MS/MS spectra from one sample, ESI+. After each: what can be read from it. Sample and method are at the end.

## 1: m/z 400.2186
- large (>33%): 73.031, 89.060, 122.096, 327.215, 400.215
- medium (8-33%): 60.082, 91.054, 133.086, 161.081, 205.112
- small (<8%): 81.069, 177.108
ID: By mass alone: 89.060 C4H9O2+, 60.082 C3H10N+. Commonly read as 89.060 (polyethylene glycol unit), though other structures fit. Eluted at 767 s.

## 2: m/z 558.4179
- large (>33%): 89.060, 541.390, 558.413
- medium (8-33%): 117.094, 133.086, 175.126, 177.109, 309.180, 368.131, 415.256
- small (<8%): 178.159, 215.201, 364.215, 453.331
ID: Losses from the precursor: NH3 to 541.390. By mass alone: 89.060 C4H9O2+. Commonly read as 89.060 (polyethylene glycol unit), though other structures fit. Eluted at 825 s.

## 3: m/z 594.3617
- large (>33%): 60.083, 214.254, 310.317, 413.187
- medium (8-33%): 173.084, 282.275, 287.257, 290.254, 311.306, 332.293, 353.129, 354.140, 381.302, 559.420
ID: Not annotated. Eluted at 806 s.

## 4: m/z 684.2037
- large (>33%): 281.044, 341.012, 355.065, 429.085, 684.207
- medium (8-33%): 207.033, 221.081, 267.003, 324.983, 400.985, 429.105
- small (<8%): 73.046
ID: Likely siloxane background ion. Eluted at 896 s.

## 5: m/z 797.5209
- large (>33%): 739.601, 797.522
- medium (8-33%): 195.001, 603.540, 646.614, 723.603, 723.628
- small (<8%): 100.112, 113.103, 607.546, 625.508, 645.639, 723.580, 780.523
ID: Ion formula probably C42H79NaO10P+. A better scan would help confirm this. Eluted at 805 s.

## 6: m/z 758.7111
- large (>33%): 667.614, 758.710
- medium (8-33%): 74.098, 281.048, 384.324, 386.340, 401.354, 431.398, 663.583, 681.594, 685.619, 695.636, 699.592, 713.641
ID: By mass alone: 74.098 C4H12N+. Eluted at 831 s.

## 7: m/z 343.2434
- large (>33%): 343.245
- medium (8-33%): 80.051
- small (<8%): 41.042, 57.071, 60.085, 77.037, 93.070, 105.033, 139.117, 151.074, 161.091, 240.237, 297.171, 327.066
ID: By mass alone: 80.051 C5H6N+, 57.071 C4H9+. Eluted at 818 s.

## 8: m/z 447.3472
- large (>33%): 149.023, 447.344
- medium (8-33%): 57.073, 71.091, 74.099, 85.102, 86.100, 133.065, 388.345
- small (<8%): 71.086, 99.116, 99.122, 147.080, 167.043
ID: Ion C28H47O4+, likely [M+H]+ of C28H46O4; structure open. Likely class: Benzene and substituted derivatives. Eluted at 768 s.
Peak assignments: 447.344 = C28H47O4+ (precursor); 149.023 = C8H5O3+; 133.065 = C9H9O+; 99.116 = C7H15+; 85.102 = C6H13+; 71.086 = C5H11+

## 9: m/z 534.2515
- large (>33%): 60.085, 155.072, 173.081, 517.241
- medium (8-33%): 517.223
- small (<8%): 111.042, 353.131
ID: Losses from the precursor: NH3 to 517.223. Ranked ion formulas (unconfirmed): C31H36NO7+ (79% of fragment height). Eluted at 834 s.

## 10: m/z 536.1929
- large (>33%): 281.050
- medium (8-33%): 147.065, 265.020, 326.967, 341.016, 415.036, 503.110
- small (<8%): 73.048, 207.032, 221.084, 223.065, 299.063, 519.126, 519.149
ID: Likely siloxane background ion. Eluted at 841 s.

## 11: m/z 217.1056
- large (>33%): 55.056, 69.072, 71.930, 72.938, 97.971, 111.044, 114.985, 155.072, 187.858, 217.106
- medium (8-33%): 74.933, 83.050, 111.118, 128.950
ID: Ion formula probably C10H17O5+. The call may need more than this one scan. Much of the strong signal is not assigned to this ion. Eluted at 859 s.

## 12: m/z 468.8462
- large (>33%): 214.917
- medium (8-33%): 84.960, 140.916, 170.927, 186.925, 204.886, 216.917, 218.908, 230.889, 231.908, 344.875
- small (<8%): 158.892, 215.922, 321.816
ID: Ranked ion formulas (unconfirmed): C7H9BrCl2KN2O10+ (90% of fragment height). If right, neutral C7H9BrCl2N2O10, [M+K]+. Under C7H9BrCl2KN2O10+: peaks explained: 231.908 C2H3BrNO7+, 204.886 C4Cl2KO3+, 170.927 C2H4BrO4+, 84.960 CH3Cl2+. Eluted at 850 s.

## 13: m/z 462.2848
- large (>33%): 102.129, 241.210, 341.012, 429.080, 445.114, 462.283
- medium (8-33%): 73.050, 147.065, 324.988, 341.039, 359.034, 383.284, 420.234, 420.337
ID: By mass alone: 102.129 C6H16N+. Eluted at 824 s.

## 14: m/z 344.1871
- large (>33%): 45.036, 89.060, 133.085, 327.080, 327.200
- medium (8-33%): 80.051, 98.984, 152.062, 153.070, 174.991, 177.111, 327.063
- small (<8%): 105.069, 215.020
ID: Ion formula probably C20H26NO4+. Eluted at 808 s.

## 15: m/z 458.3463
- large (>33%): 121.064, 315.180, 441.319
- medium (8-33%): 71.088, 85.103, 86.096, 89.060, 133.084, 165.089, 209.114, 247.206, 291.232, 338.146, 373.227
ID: [M+NH4]+ of C25H44O6; a weak lead is CCCCCCC(C)(C)c1ccc(OCCOCCOCCOCCOCCO)cc1 or something close to it. Likely class: Benzene and substituted derivatives. Eluted at 834 s.
Peak assignments: 441.319 = C25H45O6+; 315.180 = C16H27O6+; 247.206 = C17H27O+; 165.089 = C10H13O2+; 121.064 = C8H9O+; 85.103 = C6H13+
Structure candidates for C25H44O6 [M+NH4]+, most likely first: CCCCCCC(C)(C)c1ccc(OCCOCCOCCOCCOCCO)cc1 23%; CCCCCCCCCc1ccc(OCCOCCOCCOCCOCCO)cc1 12%; CCC(C)CCC(CC)c1ccc(OCCOCCOCCOCCOCCO)cc1 3%; something else 62%

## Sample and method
Source given for the study: unidentified soil organisms
MS platform: TripleTOF 5600
Sample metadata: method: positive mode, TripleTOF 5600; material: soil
Project: Nitrogen deposition soil samples
